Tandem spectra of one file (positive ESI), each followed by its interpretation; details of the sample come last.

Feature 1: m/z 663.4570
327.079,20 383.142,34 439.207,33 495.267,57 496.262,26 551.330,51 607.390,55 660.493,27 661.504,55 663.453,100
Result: [M+H]+ of C42H63O4P; a weak lead is Tris(2,4-di-tert-butylphenyl)phosphate, CC(C)(C)c1ccc(OP(=O)(Oc2ccc(C(C)(C)C)cc2C(C)(C)C)Oc2ccc(C(C)(C)C)cc2C(C)(C)C)c(C(C)(C)C)c1 or something close to it. Likely class: Organic phosphoric acids and derivatives. Estimated probability 0.60. RT = 11.7 min.
Assigned peaks: 383.142 C22H24O4P+; 495.267 C30H40O4P+; 551.330 C34H48O4P+; 607.390 C38H56O4P+ loss of C4H8; 663.453 precursor
Ranked candidates for C42H63O4P [M+H]+: Tris(2,4-di-tert-butylphenyl)phosphate, CC(C)(C)c1ccc(OP(=O)(Oc2ccc(C(C)(C)C)cc2C(C)(C)C)Oc2ccc(C(C)(C)C)cc2C(C)(C)C)c(C(C)(C)C)c1 (44%); tris(3,5-ditert-butylphenyl) phosphate, CC(C)(C)c1cc(OP(=O)(Oc2cc(C(C)(C)C)cc(C(C)(C)C)c2)Oc2cc(C(C)(C)C)cc(C(C)(C)C)c2)cc(C(C)(C)C)c1 (9%); tris(3,4-ditert-butylphenyl) phosphate, CC(C)(C)c1ccc(OP(=O)(Oc2ccc(C(C)(C)C)c(C(C)(C)C)c2)Oc2ccc(C(C)(C)C)c(C(C)(C)C)c2)cc1C(C)(C)C (5%); tris(2,6-ditert-butylphenyl) phosphate, CC(C)(C)c1cccc(C(C)(C)C)c1OP(=O)(Oc1c(C(C)(C)C)cccc1C(C)(C)C)Oc1c(C(C)(C)C)cccc1C(C)(C)C (5%); other (37%)

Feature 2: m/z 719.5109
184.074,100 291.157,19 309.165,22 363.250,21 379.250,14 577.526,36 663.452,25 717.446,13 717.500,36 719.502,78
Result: No confident match or formula. RT = 11.6 min

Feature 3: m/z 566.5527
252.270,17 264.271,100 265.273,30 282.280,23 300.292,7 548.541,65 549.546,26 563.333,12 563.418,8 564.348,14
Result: Ion formula C36H72NO3+; adduct and structure open. This scan alone may not settle the call. Some main peaks are unassigned, so the spectrum may be mixed. RT = 11.6 min

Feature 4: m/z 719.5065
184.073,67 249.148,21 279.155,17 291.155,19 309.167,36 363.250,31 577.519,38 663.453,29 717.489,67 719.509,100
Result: Not annotated. RT = 11.7 min

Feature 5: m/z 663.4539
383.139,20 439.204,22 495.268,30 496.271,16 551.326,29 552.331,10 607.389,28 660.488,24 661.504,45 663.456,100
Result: Ion formula C42H64O4P+; adduct and structure open. Likely class: Organic phosphoric acids and derivatives. Estimated probability 0.91. RT = 11.6 min.
Assigned peaks: 383.139 C22H24O4P+; 439.204 C26H32O4P+; 495.268 C30H40O4P+; 496.271 C30H41O4P+•; 551.326 C34H48O4P+; 607.389 C38H56O4P+ loss of C4H8; 663.456 precursor

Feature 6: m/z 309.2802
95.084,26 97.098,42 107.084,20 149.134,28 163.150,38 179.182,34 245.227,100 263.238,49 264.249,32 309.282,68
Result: Neutral losses: C2H6O to 263.238. RT = 11.7 min

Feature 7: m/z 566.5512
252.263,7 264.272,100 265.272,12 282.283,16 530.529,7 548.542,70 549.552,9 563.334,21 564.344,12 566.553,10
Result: Ion formula C36H72NO3+; adduct and structure open. This scan alone may not settle the call. Some main peaks are unassigned, so the spectrum may be mixed. RT = 11.6 min

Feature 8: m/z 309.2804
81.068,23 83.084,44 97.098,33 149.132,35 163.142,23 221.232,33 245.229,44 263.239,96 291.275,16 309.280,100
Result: Ion formula C20H37O2+; adduct and structure open. This scan alone may not settle the call. RT = 11.7 min

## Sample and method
Species: Mus musculus
Acquired on: maXis
Study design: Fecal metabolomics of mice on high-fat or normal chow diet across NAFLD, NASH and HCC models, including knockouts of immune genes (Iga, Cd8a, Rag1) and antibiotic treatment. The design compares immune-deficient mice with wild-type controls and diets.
Sample: extract: ethanol-water (9:1); strain: C57Bl/6; health: obese no IgA; antibiotics: none; material: feces; time: 11 months; method: reverse phase C18, ESI positive, maXis Impact HD; treatment: high-fat diet; genotype: Iga knockout
Study: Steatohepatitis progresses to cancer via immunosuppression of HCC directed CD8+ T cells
